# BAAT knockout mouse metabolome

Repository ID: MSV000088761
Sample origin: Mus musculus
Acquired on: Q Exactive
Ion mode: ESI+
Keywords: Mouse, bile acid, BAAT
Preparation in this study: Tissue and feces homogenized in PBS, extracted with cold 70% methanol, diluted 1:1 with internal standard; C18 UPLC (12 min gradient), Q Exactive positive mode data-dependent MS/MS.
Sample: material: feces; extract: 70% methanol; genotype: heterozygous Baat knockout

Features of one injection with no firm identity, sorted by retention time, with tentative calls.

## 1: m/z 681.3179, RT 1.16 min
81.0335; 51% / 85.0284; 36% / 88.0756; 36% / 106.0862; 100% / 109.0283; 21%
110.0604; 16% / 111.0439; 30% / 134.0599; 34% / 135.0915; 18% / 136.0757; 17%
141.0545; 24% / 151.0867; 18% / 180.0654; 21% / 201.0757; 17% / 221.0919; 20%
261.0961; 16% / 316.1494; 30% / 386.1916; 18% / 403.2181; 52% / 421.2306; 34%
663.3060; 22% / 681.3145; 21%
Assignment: Mass differences fit H2O to 663.3060. Fragments with one fitting formula: 151.0867 C8H11N2O+, 141.0545 C7H9O3+, 136.0757 C8H10NO+, 135.0915 C8H11N2+, 111.0439 C6H7O2+, 110.0604 C6H8NO+, 109.0283 C6H5O2+, 106.0862 C4H12NO2+, 88.0756 C4H10NO+, 85.0284 C4H5O2+, 81.0335 C5H5O+. Possible markers: 136.0757 (tyrosine immonium). Ranked ion formulas (unconfirmed): C28H49N4O15+ (score 0.18, explains 100%).

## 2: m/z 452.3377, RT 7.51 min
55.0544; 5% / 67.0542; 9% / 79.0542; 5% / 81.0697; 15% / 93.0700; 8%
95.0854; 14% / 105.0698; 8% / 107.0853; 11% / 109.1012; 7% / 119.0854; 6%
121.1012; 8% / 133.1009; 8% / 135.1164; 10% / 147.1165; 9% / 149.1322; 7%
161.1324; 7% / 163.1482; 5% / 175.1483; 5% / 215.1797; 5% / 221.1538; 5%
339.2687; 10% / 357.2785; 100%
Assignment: Tentatively CC(=O)OC1CC2CC(O)CCC2(C)C2CCC3(C)C(C(C)CCC(=O)O)CCC3C12 or a related isomer (C26H42O5, [M+NH4]+). Class: Steroids and steroid derivatives.
Peaks: m/z 55.0544 C4H7+ | m/z 67.0542 C5H7+ | m/z 79.0542 C6H7+ | m/z 81.0697 C6H9+ | m/z 93.0700 C7H9+ | m/z 95.0854 C7H11+ | m/z 105.0698 C8H9+ | m/z 107.0853 C8H11+ | m/z 109.1012 C8H13+ | m/z 119.0854 C9H11+ | m/z 121.1012 C9H13+ | m/z 133.1009 C10H13+ | m/z 135.1164 C10H15+ | m/z 147.1165 C11H15+ | m/z 149.1322 C11H17+ | m/z 161.1324 C12H17+ | m/z 163.1482 C12H19+ | m/z 175.1483 C13H19+ | m/z 215.1797 C16H23+ | m/z 221.1538 C14H21O2+ | m/z 339.2687 C24H35O+ | m/z 357.2785 C24H37O2+ loss of C2H9NO3
Chance of each structure for C26H42O5 [M+NH4]+: CC(=O)OC1CC2C(CCC3CC(O)CCC32C)C2CCC(C(C)CCC(=O)O)C12C, p=0.15 | CC(=O)OC1CC2CC(O)CCC2(C)C2CCC3(C)C(C(C)CCC(=O)O)CCC3C12, p=0.14 | CC(=O)OC1CCC2(C)C(C1)CC(O)C1C2CCC2(C)C(C(C)CCC(=O)O)CCC12, p=0.05 | CC(=O)OC1CCC2(C)C(CCC3C2CC(O)C2(C)C(C(C)CCC(=O)O)CCC32)C1, p=0.05 | CC(=O)OC1CCC2(C)C3CCC4(C)C(C(C)CCC(=O)O)CCC4C3CCC2(O)C1, p=0.04 | none of these, p=0.57

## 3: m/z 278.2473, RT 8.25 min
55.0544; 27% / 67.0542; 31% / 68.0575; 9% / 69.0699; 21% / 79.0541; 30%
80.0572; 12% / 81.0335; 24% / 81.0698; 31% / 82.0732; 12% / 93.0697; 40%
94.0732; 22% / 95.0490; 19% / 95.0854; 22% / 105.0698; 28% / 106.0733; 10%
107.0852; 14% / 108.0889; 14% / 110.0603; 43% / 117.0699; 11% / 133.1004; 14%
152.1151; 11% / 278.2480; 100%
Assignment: Best ion formula, uncertain: C18H32NO+.
Peaks: m/z 55.0544 C4H7+ | m/z 67.0542 C5H7+ | m/z 69.0699 C5H9+ | m/z 79.0541 C6H7+ | m/z 81.0335 C5H5O+ | m/z 81.0698 C6H9+ | m/z 93.0697 C7H9+ | m/z 95.0490 C6H7O+ | m/z 95.0854 C7H11+ | m/z 105.0698 C8H9+ | m/z 107.0852 C8H11+ | m/z 110.0603 C6H8NO+ | m/z 117.0699 C9H9+ | m/z 133.1004 C10H13+ | m/z 278.2480 precursor

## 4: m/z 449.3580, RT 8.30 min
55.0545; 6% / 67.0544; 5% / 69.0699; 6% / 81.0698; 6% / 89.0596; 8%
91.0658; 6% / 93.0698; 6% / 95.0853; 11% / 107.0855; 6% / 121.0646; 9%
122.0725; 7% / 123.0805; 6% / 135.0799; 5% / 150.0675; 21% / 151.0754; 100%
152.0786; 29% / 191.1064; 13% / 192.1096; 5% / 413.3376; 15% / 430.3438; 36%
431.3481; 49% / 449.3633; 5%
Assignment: Mass differences fit H2O to 431.3481, 2 H2O to 413.3376. Fragments with one fitting formula: 123.0805 C8H11O+, 121.0646 C8H9O+, 107.0855 C8H11+, 95.0853 C7H11+, 93.0698 C7H9+, 89.0596 C4H9O2+, 81.0698 C6H9+, 69.0699 C5H9+, 67.0544 C5H7+, 55.0545 C4H7+.

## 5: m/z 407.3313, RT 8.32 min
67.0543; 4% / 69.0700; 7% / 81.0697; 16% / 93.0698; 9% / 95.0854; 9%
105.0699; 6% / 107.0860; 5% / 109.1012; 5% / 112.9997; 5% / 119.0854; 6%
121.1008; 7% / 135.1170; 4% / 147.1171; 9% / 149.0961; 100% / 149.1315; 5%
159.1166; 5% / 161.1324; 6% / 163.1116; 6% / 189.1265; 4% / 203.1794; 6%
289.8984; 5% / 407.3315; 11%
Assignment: Ranked ion formulas (unconfirmed): C29H43O+ (score 0.71, explains 89%). If C29H43O+: fragment formulas: 203.1794 C15H23+, 189.1265 C13H17O+, 163.1116 C11H15O+, 161.1324 C12H17+, 159.1166 C12H15+, 149.1315 C11H17+, 149.0961 C10H13O+, 147.1171 C11H15+, 135.1170 C10H15+, 121.1008 C9H13+, 119.0854 C9H11+, 109.1012 C8H13+, 107.0860 C8H11+, 105.0699 C8H9+, 95.0854 C7H11+, 93.0698 C7H9+, 81.0697 C6H9+, 69.0700 C5H9+, 67.0543 C5H7+.
